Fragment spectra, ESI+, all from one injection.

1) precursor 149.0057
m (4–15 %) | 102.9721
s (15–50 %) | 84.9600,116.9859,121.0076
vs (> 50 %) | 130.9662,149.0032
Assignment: Reads as inorganic or metal-containing ion. Estimated probability 0.80. Retention time: 23.8 min.

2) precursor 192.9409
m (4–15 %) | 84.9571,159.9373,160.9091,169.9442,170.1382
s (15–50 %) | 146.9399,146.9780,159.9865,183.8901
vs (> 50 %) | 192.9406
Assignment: Reads as inorganic or metal-containing ion. This scan alone may not settle the call. Estimated probability 0.76. Retention time: 23.6 min.

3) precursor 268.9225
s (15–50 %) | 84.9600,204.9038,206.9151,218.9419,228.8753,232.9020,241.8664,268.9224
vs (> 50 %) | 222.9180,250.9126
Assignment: Neutral losses: H2O to 250.9126, 2 H2O to 232.9020, CH2O2 to 222.9180. Retention time: 23.9 min.

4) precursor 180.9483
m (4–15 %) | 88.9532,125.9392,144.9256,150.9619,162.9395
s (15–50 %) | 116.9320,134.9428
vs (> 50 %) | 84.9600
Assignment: Reads as inorganic or metal-containing ion. Estimated probability 0.80. Retention time: 24.1 min.

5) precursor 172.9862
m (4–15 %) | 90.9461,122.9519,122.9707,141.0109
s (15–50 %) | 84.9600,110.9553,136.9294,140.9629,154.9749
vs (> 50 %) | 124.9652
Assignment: Reads as inorganic or metal-containing ion. Estimated probability 0.80. Retention time: 23.5 min.

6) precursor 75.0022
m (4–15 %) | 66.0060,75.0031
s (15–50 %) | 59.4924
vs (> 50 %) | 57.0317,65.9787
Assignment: Reads as inorganic or metal-containing ion. This scan alone may not settle the call. Estimated probability 0.75. Retention time: 24.0 min.

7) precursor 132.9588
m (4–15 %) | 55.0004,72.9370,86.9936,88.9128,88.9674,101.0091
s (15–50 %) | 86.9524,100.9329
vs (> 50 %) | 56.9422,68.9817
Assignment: Reads as inorganic or metal-containing ion. Estimated probability 0.80. Retention time: 23.6 min.

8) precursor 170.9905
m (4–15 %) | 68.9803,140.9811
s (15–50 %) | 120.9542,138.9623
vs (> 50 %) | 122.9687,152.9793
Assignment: Reads as inorganic or metal-containing ion. Estimated probability 0.80. Retention time: 24.0 min.

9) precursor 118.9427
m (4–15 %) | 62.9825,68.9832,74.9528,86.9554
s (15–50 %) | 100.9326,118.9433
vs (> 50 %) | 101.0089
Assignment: Reads as inorganic or metal-containing ion. Estimated probability 0.80. Retention time: 23.4 min.

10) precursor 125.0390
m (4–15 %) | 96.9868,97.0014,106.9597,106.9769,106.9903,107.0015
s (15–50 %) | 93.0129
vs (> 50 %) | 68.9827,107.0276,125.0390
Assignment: Likely aluminium adduct ion: AlC2H10O4+. Estimated probability 0.79. Retention time: 23.5 min.

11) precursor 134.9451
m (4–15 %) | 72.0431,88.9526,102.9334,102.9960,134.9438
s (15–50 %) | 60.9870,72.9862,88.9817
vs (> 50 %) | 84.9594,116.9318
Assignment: Reads as inorganic or metal-containing ion. Estimated probability 0.80. Retention time: 23.6 min.

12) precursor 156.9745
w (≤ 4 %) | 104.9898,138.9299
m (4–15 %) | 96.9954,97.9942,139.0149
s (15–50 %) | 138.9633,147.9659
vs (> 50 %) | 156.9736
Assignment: Reads as inorganic or metal-containing ion. This scan alone may not settle the call. Estimated probability 0.58. Retention time: 24.2 min.

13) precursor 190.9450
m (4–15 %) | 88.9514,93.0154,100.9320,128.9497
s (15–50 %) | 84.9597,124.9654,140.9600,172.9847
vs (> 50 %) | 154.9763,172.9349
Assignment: Reads as inorganic or metal-containing ion. Estimated probability 0.80. Retention time: 23.8 min.

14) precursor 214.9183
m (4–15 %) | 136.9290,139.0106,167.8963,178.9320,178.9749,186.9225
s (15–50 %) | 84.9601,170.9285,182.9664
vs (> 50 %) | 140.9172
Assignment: Reads as inorganic or metal-containing ion. Estimated probability 0.80. Retention time: 23.5 min.

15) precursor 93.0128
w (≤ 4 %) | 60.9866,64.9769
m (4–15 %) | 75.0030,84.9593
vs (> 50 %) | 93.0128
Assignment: Reads as inorganic or metal-containing ion. Estimated probability 0.80. Retention time: 23.9 min.

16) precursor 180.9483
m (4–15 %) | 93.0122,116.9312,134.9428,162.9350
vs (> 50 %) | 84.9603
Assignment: Reads as inorganic or metal-containing ion. Estimated probability 0.80. Retention time: 23.6 min.

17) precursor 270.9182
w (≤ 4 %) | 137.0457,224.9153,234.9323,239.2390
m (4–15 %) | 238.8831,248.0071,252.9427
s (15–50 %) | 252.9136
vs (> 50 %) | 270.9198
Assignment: Reads as inorganic or metal-containing ion. This scan alone may not settle the call. Estimated probability 0.78. Retention time: 24.0 min.

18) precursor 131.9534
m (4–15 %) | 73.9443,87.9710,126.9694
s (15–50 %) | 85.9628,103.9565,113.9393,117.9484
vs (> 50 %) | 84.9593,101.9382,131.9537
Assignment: Reads as inorganic or metal-containing ion. Estimated probability 0.80. Retention time: 23.6 min.

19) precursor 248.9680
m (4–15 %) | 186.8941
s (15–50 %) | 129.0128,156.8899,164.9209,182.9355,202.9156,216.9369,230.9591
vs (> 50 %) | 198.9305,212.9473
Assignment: Reads as inorganic or metal-containing ion. Estimated probability 0.80. Retention time: 23.3 min.

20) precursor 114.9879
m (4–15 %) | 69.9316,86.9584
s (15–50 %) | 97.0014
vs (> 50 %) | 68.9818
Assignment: Reads as inorganic or metal-containing ion. Estimated probability 0.80. Retention time: 24.1 min.

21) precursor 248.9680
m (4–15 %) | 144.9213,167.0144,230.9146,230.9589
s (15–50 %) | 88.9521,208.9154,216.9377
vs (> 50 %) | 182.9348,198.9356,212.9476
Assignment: Reads as inorganic or metal-containing ion. Estimated probability 0.80. Retention time: 23.8 min.

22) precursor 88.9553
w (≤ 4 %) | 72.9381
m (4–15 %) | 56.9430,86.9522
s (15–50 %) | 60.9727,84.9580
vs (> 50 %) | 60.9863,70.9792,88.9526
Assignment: Reads as inorganic or metal-containing ion. Estimated probability 0.80. Retention time: 24.0 min.

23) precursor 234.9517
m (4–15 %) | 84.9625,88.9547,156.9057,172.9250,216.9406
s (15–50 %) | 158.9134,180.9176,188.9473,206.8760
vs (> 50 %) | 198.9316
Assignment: Reads as inorganic or metal-containing ion. This scan alone may not settle the call. Estimated probability 0.78. Retention time: 23.5 min.

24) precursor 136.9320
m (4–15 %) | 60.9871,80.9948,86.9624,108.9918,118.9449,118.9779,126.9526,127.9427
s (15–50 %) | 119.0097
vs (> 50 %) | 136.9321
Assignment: Reads as inorganic or metal-containing ion. This scan alone may not settle the call. Estimated probability 0.77. Retention time: 24.0 min.

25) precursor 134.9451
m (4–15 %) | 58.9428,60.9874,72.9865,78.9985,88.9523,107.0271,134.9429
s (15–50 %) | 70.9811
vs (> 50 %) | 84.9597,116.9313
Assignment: Reads as inorganic or metal-containing ion. Estimated probability 0.80. Retention time: 24.1 min.

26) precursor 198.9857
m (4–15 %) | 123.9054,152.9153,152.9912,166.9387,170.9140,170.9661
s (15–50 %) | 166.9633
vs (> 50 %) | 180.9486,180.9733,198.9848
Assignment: Reads as inorganic or metal-containing ion. Estimated probability 0.80. Retention time: 23.8 min.

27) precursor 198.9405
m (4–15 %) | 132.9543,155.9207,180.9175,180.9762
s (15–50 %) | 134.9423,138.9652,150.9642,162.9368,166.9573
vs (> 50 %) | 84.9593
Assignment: Reads as inorganic or metal-containing ion. Estimated probability 0.80. Retention time: 23.4 min.

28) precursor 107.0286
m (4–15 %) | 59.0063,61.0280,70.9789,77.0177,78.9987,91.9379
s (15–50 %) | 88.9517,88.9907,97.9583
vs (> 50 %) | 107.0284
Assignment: Neutral losses: CH2O to 77.0177. Retention time: 23.7 min.

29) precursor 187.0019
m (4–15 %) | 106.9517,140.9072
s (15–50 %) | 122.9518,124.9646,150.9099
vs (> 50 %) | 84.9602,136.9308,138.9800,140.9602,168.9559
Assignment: Reads as inorganic or metal-containing ion. Estimated probability 0.80. Retention time: 23.8 min.

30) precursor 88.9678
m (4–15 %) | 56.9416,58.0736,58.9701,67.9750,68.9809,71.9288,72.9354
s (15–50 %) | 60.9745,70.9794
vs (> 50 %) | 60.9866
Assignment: Reads as inorganic or metal-containing ion. Estimated probability 0.80. Retention time: 24.1 min.

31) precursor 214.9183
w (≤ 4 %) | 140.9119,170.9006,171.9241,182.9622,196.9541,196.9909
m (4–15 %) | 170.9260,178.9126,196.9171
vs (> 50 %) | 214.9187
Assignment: Reads as inorganic or metal-containing ion. This scan alone may not settle the call. Estimated probability 0.77. Retention time: 24.0 min.

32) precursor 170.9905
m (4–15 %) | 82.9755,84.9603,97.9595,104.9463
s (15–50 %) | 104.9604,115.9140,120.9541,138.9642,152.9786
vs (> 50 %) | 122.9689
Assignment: Reads as inorganic or metal-containing ion. Estimated probability 0.80. Retention time: 23.5 min.

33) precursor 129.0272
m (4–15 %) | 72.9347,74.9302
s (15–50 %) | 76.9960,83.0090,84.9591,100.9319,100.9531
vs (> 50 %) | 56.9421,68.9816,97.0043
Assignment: Reads as inorganic or metal-containing ion. This scan alone may not settle the call. Estimated probability 0.61. Retention time: 23.8 min.

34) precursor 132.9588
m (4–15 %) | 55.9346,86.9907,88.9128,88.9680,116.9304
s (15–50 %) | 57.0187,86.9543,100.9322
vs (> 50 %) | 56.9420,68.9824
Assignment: Reads as inorganic or metal-containing ion. Estimated probability 0.80. Retention time: 24.1 min.

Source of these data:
Acquired on: 6545 Q-TOF LC/MS
Run type: blank
Data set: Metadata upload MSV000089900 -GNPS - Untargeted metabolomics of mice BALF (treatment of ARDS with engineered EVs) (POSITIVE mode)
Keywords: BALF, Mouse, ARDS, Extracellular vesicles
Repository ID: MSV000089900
